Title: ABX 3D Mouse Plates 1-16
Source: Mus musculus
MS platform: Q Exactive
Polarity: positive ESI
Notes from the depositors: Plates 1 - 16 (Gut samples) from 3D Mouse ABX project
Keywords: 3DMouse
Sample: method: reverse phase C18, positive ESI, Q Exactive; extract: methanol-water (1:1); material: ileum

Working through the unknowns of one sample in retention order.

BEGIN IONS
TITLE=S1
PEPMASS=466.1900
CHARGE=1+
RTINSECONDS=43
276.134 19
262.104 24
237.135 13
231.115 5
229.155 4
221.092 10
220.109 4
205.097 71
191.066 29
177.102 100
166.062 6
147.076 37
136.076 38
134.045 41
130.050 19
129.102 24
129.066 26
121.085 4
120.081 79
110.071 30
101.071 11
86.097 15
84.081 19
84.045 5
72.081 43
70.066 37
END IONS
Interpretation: Low-mass fragments fit 147.076 C5H11N2O3+, 136.076 C8H10NO+, 130.050 C5H8NO3+, 129.066 C5H9N2O2+, 120.081 C8H10N+, 110.071 C5H8N3+, 101.071 C4H9N2O+, 86.097 C5H12N+, 84.081 C5H10N+, 72.081 C4H10N+, 70.066 C4H8N+.

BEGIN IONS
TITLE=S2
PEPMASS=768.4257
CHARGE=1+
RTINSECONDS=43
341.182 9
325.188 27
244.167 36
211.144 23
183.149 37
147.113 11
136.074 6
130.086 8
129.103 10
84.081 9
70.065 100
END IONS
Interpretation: Composition C34H58N9O11+; not identified further. Class: Polypeptides. A better scan would help confirm this. Estimated probability 0.93.
Assigned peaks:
- 70.065 C4H8N+
- 84.081 C5H10N+
- 130.086 C6H12NO2+
- 147.113 C6H15N2O2+
- 183.149 C10H19N2O+
- 211.144 C11H19N2O2+
- 244.167 C11H22N3O3+

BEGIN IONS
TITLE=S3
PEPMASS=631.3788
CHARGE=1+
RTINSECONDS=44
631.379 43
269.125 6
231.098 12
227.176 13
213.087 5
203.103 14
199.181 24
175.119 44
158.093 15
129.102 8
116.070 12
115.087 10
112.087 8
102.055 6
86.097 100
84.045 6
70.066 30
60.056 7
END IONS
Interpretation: Likely formula C27H50N8O9 ([M+H]+, ion C27H51N8O9+). Class: Polypeptides. Estimated probability 0.87.
Assigned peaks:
- 70.066 C4H8N+
- 84.045 C4H6NO+
- 86.097 C5H12N+
- 102.055 C4H8NO2+
- 112.087 C5H10N3+
- 115.087 C5H11N2O+
- 116.070 C5H10NO2+
- 158.093 C6H12N3O2+
- 175.119 C6H15N4O2+
- 199.181 C11H23N2O+
- 203.103 C8H15N2O4+
- 213.087 C9H13N2O4+
- 227.176 C12H23N2O2+
- 631.379 C27H51N8O9+ precursor

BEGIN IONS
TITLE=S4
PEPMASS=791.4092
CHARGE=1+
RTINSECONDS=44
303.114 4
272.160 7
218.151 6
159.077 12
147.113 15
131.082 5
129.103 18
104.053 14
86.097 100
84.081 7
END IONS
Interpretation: Low-mass fragments fit 159.077 C6H11N2O3+, 147.113 C6H15N2O2+, 86.097 C5H12N+, 84.081 C5H10N+.

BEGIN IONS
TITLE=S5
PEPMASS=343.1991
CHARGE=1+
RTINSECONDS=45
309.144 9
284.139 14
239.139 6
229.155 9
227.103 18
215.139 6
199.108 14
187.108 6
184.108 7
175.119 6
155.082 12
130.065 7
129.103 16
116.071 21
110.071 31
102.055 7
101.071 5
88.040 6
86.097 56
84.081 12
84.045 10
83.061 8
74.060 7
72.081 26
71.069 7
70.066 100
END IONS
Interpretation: Likely formula C15H26N4O5 ([M+H]+, ion C15H27N4O5+). A better scan would help confirm this. Estimated probability 0.85.
Ranked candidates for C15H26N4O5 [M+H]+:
- Leu-Asn-Pro, CC(C)CC(N)C(=O)NC(CC(N)=O)C(=O)N1CCCC1C(=O)O: 0.15
- other: 0.85
Assigned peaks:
- 70.066 C4H8N+
- 72.081 C4H10N+
- 74.060 C3H8NO+
- 83.061 C4H7N2+
- 84.045 C4H6NO+
- 84.081 C5H10N+
- 86.097 C5H12N+
- 88.040 C3H6NO2+
- 101.071 C4H9N2O+
- 102.055 C4H8NO2+
- 110.071 C5H8N3+
- 116.071 C5H10NO2+
- 130.065 C9H8N+
- 155.082 C7H11N2O2+ (C8H16N2O3 lost)
- 175.119 C6H15N4O2+ (C9H12O3 lost)
- 184.108 C8H14N3O2+ (C7H13NO3 lost)
- 187.108 C8H15N2O3+ (C7H12N2O2 lost)
- 199.108 C9H15N2O3+ (C6H12N2O2 lost)
- 215.139 C10H19N2O3+ (C5H8N2O2 lost)
- 227.103 C10H15N2O4+ (C5H12N2O lost)
- 229.155 C11H21N2O3+ (C4H6N2O2 lost)
- 239.139 C12H19N2O3+ (C3H8N2O2 lost)

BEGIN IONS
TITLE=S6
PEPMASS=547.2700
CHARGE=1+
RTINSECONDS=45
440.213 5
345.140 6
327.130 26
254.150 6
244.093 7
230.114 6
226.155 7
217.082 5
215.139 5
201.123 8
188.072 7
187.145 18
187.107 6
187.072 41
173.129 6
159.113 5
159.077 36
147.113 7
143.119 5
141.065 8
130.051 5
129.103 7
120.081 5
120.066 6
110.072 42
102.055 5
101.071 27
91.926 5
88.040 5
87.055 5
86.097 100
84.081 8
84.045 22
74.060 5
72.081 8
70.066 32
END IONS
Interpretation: Likely formula C22H38N6O10 ([M+H]+, ion C22H39N6O10+). A better scan would help confirm this. Estimated probability 0.84.
Assigned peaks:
- 70.066 C4H8N+
- 72.081 C4H10N+
- 74.060 C3H8NO+
- 84.045 C4H6NO+
- 84.081 C5H10N+
- 86.097 C5H12N+
- 87.055 C3H7N2O+
- 88.040 C3H6NO2+
- 101.071 C4H9N2O+
- 102.055 C4H8NO2+
- 110.072 C5H8N3+
- 120.066 C4H10NO3+
- 120.081 C8H10N+
- 130.051 C5H8NO3+
- 141.065 C6H9N2O2+
- 147.113 C6H15N2O2+
- 159.077 C6H11N2O3+
- 159.113 C7H15N2O2+
- 173.129 C8H17N2O2+
- 187.072 C7H11N2O4+
- 187.107 C8H15N2O3+
- 187.145 C9H19N2O2+
- 201.123 C9H17N2O3+
- 215.139 C10H19N2O3+
- 217.082 C8H13N2O5+
- 226.155 C11H20N3O2+
- 230.114 C9H16N3O4+
- 244.093 C9H14N3O5+
- 254.150 C12H20N3O3+
- 345.140 C13H21N4O7+
- 440.213 C19H30N5O7+ (C3H9NO3 lost)

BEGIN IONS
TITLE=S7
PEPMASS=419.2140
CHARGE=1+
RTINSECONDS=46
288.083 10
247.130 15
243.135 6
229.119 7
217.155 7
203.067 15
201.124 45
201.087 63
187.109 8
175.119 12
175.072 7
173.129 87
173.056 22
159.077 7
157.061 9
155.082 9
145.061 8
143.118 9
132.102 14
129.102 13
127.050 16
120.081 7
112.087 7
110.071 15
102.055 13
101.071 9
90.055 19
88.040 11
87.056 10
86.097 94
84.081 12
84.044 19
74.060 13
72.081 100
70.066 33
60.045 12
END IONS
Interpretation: Likely formula C17H30N4O8 ([M+H]+, ion C17H31N4O8+). Estimated probability 0.83.
Assigned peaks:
- 60.045 C2H6NO+
- 70.066 C4H8N+
- 72.081 C4H10N+
- 74.060 C3H8NO+
- 84.044 C4H6NO+
- 84.081 C5H10N+
- 86.097 C5H12N+
- 87.056 C3H7N2O+
- 88.040 C3H6NO2+
- 90.055 C3H8NO2+
- 101.071 C4H9N2O+
- 102.055 C4H8NO2+
- 110.071 C5H8N3+
- 112.087 C5H10N3+
- 120.081 C8H10N+
- 127.050 C5H7N2O2+
- 132.102 C6H14NO2+
- 143.118 C7H15N2O+
- 145.061 C5H9N2O3+
- 155.082 C7H11N2O2+
- 157.061 C6H9N2O3+
- 159.077 C6H11N2O3+
- 173.056 C6H9N2O4+
- 173.129 C8H17N2O2+
- 175.072 C6H11N2O4+
- 175.119 C6H15N4O2+
- 187.109 C8H15N2O3+
- 201.087 C8H13N2O4+
- 201.124 C9H17N2O3+
- 203.067 C7H11N2O5+
- 217.155 C10H21N2O3+
- 229.119 C10H17N2O4+ (C7H14N2O4 lost)
- 243.135 C11H19N2O4+ (C6H12N2O4 lost)
- 247.130 C10H19N2O5+ (C7H12N2O3 lost)
- 288.083 C10H14N3O7+ (C7H17NO lost)

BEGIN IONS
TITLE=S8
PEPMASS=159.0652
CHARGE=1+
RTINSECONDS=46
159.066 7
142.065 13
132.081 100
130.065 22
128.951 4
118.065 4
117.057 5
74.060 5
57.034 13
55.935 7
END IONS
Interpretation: Ion formula probably C7H11O4+. A better scan would help confirm this.

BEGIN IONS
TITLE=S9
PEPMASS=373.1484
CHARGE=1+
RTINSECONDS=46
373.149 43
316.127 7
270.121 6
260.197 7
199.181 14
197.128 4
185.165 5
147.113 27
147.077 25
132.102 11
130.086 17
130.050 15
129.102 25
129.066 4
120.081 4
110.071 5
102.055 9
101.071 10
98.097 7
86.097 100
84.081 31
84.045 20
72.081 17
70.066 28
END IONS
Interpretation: Likely formula C16H22N4O5 ([M+Na]+, ion C16H22N4NaO5+). This ion alone may not settle the call. Estimated probability 0.73.
Assigned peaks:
- 70.066 C4H8N+
- 72.081 C4H10N+
- 84.045 C4H6NO+
- 84.081 C5H10N+
- 86.097 C5H12N+
- 98.097 C6H12N+
- 101.071 C4H9N2O+
- 102.055 C4H8NO2+
- 110.071 C5H8N3+
- 120.081 C8H10N+
- 129.066 C5H9N2O2+
- 130.050 C5H8NO3+
- 130.086 C6H12NO2+
- 132.102 C6H14NO2+
- 147.077 C5H11N2O3+
- 147.113 C6H15N2O2+
- 197.128 C10H17N2O2+ (C6H5N2NaO3 lost)
- 270.121 C13H17N3NaO2+ (C3H5NO3 lost)
- 316.127 C14H19N3NaO4+ (C2H3NO lost)
- 373.149 C16H22N4NaO5+ precursor

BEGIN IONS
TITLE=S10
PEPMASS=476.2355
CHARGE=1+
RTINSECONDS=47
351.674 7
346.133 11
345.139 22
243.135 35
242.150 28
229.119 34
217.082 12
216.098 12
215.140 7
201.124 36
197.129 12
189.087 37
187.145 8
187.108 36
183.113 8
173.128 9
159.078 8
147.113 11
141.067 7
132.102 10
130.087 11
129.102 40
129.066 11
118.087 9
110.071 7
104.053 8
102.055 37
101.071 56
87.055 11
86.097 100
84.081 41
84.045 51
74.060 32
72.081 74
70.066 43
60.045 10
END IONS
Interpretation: Likely formula C19H33N5O9 ([M+H]+, ion C19H34N5O9+). A better scan would help confirm this. Estimated probability 0.83.
Assigned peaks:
- 60.045 C2H6NO+
- 70.066 C4H8N+
- 72.081 C4H10N+
- 74.060 C3H8NO+
- 84.045 C4H6NO+
- 84.081 C5H10N+
- 86.097 C5H12N+
- 87.055 C3H7N2O+
- 101.071 C4H9N2O+
- 102.055 C4H8NO2+
- 110.071 C5H8N3+
- 118.087 C5H12NO2+
- 129.066 C5H9N2O2+
- 130.087 C6H12NO2+
- 132.102 C6H14NO2+
- 141.067 C6H9N2O2+
- 147.113 C6H15N2O2+
- 173.128 C8H17N2O2+
- 183.113 C9H15N2O2+
- 187.108 C8H15N2O3+
- 187.145 C9H19N2O2+
- 189.087 C7H13N2O4+
- 197.129 C10H17N2O2+
- 201.124 C9H17N2O3+
- 215.140 C10H19N2O3+
- 216.098 C8H14N3O4+
- 217.082 C8H13N2O5+
- 229.119 C10H17N2O4+
- 242.150 C11H20N3O3+
- 243.135 C11H19N2O4+

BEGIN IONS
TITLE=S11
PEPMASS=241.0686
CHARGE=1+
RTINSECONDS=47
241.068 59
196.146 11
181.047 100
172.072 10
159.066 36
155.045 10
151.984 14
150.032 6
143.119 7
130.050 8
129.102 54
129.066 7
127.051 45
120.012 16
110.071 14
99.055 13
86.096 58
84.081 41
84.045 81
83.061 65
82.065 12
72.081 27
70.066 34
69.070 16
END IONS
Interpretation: Mass differences fit C2H4O2 to 181.047. Low-mass fragments fit 172.072 C6H10N3O3+, 130.050 C5H8NO3+, 129.066 C5H9N2O2+, 110.071 C5H8N3+, 99.055 C4H7N2O+, 84.045 C4H6NO+, 83.061 C4H7N2+, 82.065 C5H8N+, 70.066 C4H8N+, 69.070 C5H9+.

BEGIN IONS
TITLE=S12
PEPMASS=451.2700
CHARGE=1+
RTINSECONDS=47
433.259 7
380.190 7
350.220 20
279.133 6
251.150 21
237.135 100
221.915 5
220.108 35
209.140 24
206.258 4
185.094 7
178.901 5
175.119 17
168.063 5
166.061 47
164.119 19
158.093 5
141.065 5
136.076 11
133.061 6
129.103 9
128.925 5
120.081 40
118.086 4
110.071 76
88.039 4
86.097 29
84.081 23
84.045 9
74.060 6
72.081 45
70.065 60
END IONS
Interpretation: Candidate ion formulas, none certain: C26H35N4O3+ (score 0.67, explains 90%). The first would be C26H34N4O3 as [M+H]+. Under C26H35N4O3+: fragment formulas: 433.259 C26H33N4O2+, 251.150 C12H19N4O2+, 237.135 C11H17N4O2+, 220.108 C11H14N3O2+, 209.140 C10H17N4O+, 175.119 C6H15N4O2+, 166.061 C7H8N3O2+, 164.119 C9H14N3+, 158.093 C6H12N3O2+, 141.065 C6H9N2O2+, 136.076 C8H10NO+, 133.061 C4H9N2O3+, 120.081 C8H10N+, 118.086 C5H12NO2+, 110.071 C5H8N3+, 88.039 C3H6NO2+, 86.097 C5H12N+, 84.081 C5H10N+, 84.045 C4H6NO+, 74.060 C3H8NO+, 72.081 C4H10N+, 70.065 C4H8N+.

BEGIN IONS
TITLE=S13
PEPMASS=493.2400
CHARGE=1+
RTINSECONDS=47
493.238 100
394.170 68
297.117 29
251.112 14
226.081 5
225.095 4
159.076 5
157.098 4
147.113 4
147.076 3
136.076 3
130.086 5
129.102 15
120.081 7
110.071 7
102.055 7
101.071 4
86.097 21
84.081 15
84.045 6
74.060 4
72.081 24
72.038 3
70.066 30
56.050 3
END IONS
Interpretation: Low-mass fragments fit 159.076 C6H11N2O3+, 157.098 C7H13N2O2+, 147.113 C6H15N2O2+, 130.086 C6H12NO2+, 120.081 C8H10N+, 110.071 C5H8N3+, 102.055 C4H8NO2+, 101.071 C4H9N2O+, 86.097 C5H12N+, 84.081 C5H10N+, 84.045 C4H6NO+, 74.060 C3H8NO+, 72.081 C4H10N+, 70.066 C4H8N+.

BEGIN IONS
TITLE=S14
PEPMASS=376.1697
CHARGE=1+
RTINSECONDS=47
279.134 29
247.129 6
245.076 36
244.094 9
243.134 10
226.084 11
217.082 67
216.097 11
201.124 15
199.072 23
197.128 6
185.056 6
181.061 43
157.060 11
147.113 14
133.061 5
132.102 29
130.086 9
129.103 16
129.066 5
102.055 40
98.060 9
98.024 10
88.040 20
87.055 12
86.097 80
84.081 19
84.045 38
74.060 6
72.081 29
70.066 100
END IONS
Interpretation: Likely formula C15H25N3O8 ([M+H]+, ion C15H26N3O8+). Class: Polypeptides. Estimated probability 0.96.
Ranked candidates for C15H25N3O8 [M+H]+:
- Asp-Glu-Ile, CCC(C)C(NC(=O)C(CCC(=O)O)NC(=O)C(N)CC(=O)O)C(=O)O: 0.12
- Asp-Glu-Leu, CC(C)CC(NC(=O)C(CCC(=O)O)NC(=O)C(N)CC(=O)O)C(=O)O: 0.10
- Glu-Asp-Leu, CC(C)CC(NC(=O)C(CC(=O)O)NC(=O)C(N)CCC(=O)O)C(=O)O: 0.03
- other: 0.75
Assigned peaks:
- 70.066 C4H8N+
- 72.081 C4H10N+
- 74.060 C3H8NO+
- 84.045 C4H6NO+
- 84.081 C5H10N+
- 86.097 C5H12N+
- 87.055 C3H7N2O+
- 88.040 C3H6NO2+
- 98.024 C4H4NO2+
- 98.060 C5H8NO+
- 102.055 C4H8NO2+
- 129.066 C5H9N2O2+
- 130.086 C6H12NO2+
- 132.102 C6H14NO2+
- 133.061 C4H9N2O3+
- 147.113 C6H15N2O2+
- 157.060 C6H9N2O3+
- 181.061 C8H9N2O3+ (C7H17NO5 lost)
- 185.056 C7H9N2O4+ (C8H17NO4 lost)
- 197.128 C10H17N2O2+ (C5H9NO6 lost)
- 199.072 C8H11N2O4+ (C7H15NO4 lost)
- 201.124 C9H17N2O3+ (C6H9NO5 lost)
- 216.097 C8H14N3O4+ (C7H12O4 lost)
- 217.082 C8H13N2O5+ (C7H13NO3 lost)
- 243.134 C11H19N2O4+ (C4H7NO4 lost)
- 244.094 C9H14N3O5+ (C6H12O3 lost)
- 245.076 C9H13N2O6+ (C6H13NO2 lost)
- 247.129 C10H19N2O5+ (C5H7NO3 lost)
- 279.134 C14H19N2O4+ (CH7NO4 lost)

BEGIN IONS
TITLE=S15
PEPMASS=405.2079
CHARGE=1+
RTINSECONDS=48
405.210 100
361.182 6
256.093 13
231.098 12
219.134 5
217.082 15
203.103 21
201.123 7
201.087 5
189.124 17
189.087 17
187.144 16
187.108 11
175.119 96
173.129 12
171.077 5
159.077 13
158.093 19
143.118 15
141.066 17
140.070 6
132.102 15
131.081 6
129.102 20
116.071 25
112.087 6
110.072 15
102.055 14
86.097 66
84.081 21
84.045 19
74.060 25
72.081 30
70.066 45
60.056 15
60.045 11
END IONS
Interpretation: Likely formula C15H28N6O7 ([M+H]+, ion C15H29N6O7+). Estimated probability 0.87.
Ranked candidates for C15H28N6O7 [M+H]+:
- Thr-Glu-Arg, CC(O)C(N)C(=O)NC(CCC(=O)O)C(=O)NC(CCCN=C(N)N)C(=O)O: 0.50
- other: 0.50
Assigned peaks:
- 60.045 C2H6NO+
- 70.066 C4H8N+
- 72.081 C4H10N+
- 74.060 C3H8NO+
- 84.045 C4H6NO+
- 84.081 C5H10N+
- 86.097 C5H12N+
- 102.055 C4H8NO2+
- 110.072 C5H8N3+
- 112.087 C5H10N3+
- 116.071 C5H10NO2+
- 131.081 C5H11N2O2+
- 132.102 C6H14NO2+
- 140.070 C7H10NO2+
- 141.066 C6H9N2O2+
- 143.118 C7H15N2O+
- 158.093 C6H12N3O2+
- 159.077 C6H11N2O3+
- 171.077 C7H11N2O3+
- 173.129 C8H17N2O2+
- 175.119 C6H15N4O2+
- 187.108 C8H15N2O3+
- 187.144 C9H19N2O2+
- 189.087 C7H13N2O4+
- 189.124 C8H17N2O3+
- 201.087 C8H13N2O4+
- 201.123 C9H17N2O3+
- 217.082 C8H13N2O5+ (C7H16N4O2 lost)
- 219.134 C9H19N2O4+ (C6H10N4O3 lost)
- 231.098 C9H15N2O5+ (C6H14N4O2 lost)
- 256.093 C10H14N3O5+ (C5H15N3O2 lost)
- 361.182 C13H25N6O6+ (C2H4O lost)
- 405.210 C15H29N6O7+ precursor

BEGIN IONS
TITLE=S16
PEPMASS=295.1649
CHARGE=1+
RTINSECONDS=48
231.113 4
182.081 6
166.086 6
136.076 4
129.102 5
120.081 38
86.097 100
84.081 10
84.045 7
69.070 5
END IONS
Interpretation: [M+H]+ of C15H22N2O4; a weak lead is H-Leu-Tyr-OH, CC(C)CC(N)C(=O)NC(Cc1ccc(O)cc1)C(=O)O or something close to it. Class: Carboxylic acids and derivatives. Estimated probability 0.55.
Ranked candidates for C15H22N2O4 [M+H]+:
- H-Leu-Tyr-OH, CC(C)CC(N)C(=O)NC(Cc1ccc(O)cc1)C(=O)O: 0.55
- Ile-Tyr, CCC(C)C(N)C(=O)NC(Cc1ccc(O)cc1)C(=O)O: 0.11
- other: 0.34
Assigned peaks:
- 69.070 C5H9+
- 84.045 C4H6NO+
- 84.081 C5H10N+
- 86.097 C5H12N+
- 120.081 C8H10N+ (C7H13NO4 lost)
- 136.076 C8H10NO+ (C7H13NO3 lost)
- 166.086 C9H12NO2+ (C6H11NO2 lost)
- 182.081 C9H12NO3+ (C6H11NO lost)
- 231.113 C13H15N2O2+ (C2H8O2 lost)
